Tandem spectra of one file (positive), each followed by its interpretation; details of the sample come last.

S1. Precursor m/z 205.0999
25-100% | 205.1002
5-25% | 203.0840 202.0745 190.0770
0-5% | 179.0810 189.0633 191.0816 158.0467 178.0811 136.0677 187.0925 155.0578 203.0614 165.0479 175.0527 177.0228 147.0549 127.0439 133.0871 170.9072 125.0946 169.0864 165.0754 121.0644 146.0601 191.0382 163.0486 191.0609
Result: Ion formula probably C16H13+. This spectrum alone may not be enough to confirm it. Elutes at 1.7 min.

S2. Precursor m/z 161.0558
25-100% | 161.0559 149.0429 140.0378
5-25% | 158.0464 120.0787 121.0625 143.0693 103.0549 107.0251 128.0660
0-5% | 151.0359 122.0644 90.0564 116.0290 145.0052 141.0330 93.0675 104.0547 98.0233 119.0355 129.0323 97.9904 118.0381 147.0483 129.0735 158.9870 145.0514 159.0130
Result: Fragments with one fitting formula: 98.0233 C4H4NO2+. Elutes at 1.8 min.

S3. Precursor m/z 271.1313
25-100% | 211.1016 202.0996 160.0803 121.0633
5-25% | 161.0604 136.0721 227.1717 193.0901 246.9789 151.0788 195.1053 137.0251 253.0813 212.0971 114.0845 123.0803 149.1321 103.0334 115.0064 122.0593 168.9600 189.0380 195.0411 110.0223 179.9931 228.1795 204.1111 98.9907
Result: Fragments with one fitting formula: 149.1321 C11H17+, 123.0803 C8H11O+, 122.0593 C7H8NO+. Elutes at 1.8 min.

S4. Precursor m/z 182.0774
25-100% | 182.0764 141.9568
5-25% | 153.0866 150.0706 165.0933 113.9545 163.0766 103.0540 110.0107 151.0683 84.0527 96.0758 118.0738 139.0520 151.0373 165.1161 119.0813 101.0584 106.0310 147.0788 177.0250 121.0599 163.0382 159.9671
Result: Mass differences fit C3H2O3 to 96.0758. Elutes at 1.8 min.

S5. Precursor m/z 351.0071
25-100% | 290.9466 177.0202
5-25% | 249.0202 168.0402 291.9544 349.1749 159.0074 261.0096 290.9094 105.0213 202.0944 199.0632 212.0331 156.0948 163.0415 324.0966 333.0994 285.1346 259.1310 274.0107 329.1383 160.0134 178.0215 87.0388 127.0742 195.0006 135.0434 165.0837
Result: Reads as inorganic or metal-containing ion. A better scan would help confirm this. Elutes at 1.9 min.

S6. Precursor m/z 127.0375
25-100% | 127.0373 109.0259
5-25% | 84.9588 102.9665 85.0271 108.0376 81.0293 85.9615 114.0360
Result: Mass differences fit H2O to 109.0259, C2H2O to 85.0271. Fragments with one fitting formula: 85.0271 C4H5O2+. Elutes at 1.9 min.

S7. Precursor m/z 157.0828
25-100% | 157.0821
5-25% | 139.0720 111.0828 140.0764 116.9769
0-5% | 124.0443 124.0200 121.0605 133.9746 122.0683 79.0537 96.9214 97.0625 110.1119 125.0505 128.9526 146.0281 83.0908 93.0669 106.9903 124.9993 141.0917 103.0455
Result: Ion formula probably C6H14NaO3+. This spectrum alone may not be enough to confirm it. Elutes at 2.0 min.

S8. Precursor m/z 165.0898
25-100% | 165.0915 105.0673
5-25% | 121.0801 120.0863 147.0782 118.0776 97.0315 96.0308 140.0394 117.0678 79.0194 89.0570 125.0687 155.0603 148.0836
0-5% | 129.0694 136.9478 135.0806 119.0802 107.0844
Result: Mass differences fit H2O to 147.0782, C2H4O2 to 105.0673. Fragments with one fitting formula: 107.0844 C8H11+. Elutes at 2.0 min.

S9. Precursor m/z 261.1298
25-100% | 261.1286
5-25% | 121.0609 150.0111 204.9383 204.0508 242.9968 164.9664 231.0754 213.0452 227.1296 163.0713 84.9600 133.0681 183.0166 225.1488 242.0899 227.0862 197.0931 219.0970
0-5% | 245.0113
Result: Composition C10H22NaO6+; not identified further. Another ion of the same compound would help confirm this. Elutes at 2.0 min.

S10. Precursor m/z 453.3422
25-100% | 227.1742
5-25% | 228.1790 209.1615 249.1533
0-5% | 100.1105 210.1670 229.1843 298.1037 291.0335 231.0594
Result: Ion formula probably C24H45N4O4+. A better scan would help confirm this. Elutes at 2.2 min.
Assigned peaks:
  100.1105 C6H14N+
  227.1742 C12H23N2O2+
  249.1533 C9H21N4O4+

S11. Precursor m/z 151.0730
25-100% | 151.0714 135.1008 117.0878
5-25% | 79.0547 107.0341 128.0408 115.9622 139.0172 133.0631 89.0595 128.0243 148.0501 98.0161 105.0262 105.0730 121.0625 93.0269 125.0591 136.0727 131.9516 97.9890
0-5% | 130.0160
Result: Mass differences fit CH2O to 121.0625. Fragments with one fitting formula: 125.0591 C7H9O2+, 89.0595 C4H9O2+. Often a marker: 89.0595 (polyethylene glycol unit); isomers are possible. Elutes at 2.3 min.

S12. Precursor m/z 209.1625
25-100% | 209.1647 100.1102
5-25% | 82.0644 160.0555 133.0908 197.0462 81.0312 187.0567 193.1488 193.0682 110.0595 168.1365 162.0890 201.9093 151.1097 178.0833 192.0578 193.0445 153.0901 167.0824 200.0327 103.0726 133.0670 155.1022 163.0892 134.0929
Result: Fragments with one fitting formula: 110.0595 C6H8NO+, 82.0644 C5H8N+. Elutes at 2.3 min.

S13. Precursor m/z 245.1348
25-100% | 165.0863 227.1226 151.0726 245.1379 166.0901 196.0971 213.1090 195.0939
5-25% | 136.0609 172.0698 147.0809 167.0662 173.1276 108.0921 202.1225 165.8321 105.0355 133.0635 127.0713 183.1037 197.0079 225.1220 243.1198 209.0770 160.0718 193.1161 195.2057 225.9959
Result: Mass differences fit H2O to 227.1226. Fragments with one fitting formula: 173.1276 C8H17N2O2+, 172.0698 C6H10N3O3+. Elutes at 2.4 min.

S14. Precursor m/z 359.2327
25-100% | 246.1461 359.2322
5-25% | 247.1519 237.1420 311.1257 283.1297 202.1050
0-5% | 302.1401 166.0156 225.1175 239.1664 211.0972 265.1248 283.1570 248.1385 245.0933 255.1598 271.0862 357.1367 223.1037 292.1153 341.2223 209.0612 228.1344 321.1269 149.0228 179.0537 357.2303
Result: Ion formula probably C21H31N2O3+. Elutes at 2.5 min.
Assigned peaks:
  246.1461 C15H20NO2+

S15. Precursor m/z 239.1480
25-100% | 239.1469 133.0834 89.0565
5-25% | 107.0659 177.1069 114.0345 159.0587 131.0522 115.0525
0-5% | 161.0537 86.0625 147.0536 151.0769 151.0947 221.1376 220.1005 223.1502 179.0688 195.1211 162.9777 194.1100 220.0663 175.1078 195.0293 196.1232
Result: Ion formula probably C10H23O6+. Another ion of the same compound would help confirm this. Elutes at 2.5 min.

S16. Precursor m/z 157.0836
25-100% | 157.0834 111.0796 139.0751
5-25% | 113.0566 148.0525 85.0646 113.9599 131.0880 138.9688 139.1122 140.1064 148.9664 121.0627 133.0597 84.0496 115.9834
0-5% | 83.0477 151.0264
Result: Ion formula probably C6H14NaO3+. A better scan would help confirm this. Elutes at 2.5 min.

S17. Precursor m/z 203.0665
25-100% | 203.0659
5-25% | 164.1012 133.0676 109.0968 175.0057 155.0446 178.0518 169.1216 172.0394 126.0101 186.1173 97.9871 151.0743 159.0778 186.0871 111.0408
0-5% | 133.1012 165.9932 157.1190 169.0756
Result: Ion formula probably C10H12NaO3+. Another ion of the same compound would help confirm this. Elutes at 2.6 min.

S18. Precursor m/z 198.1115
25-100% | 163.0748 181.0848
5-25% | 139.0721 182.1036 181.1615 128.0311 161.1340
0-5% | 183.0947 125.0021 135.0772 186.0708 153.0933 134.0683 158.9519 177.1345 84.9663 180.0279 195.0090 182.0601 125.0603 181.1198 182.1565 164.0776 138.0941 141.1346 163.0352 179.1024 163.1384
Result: Ion formula probably C10H16NO3+. Elutes at 2.6 min.
Assigned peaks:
  163.0748 C10H11O2+ loss of H2O + NH3
  181.0848 C10H13O3+ loss of NH3

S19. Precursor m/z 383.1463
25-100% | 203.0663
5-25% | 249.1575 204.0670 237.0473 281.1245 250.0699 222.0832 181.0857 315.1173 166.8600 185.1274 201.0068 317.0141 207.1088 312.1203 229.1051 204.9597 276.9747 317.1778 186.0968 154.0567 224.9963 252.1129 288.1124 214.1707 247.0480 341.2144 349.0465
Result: Ion formula probably C20H24NaO6+. A better scan would help confirm this. Elutes at 2.6 min.
Assigned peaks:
  203.0663 C10H12NaO3+
  229.1051 C11H17O5+
  315.1173 C16H20NaO5+ loss of C4H4O

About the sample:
Species named by the depositors: Sediment community
MS platform: maXis
Extract: ethyl acetate
Method: maXis
Material: sediment extract
Data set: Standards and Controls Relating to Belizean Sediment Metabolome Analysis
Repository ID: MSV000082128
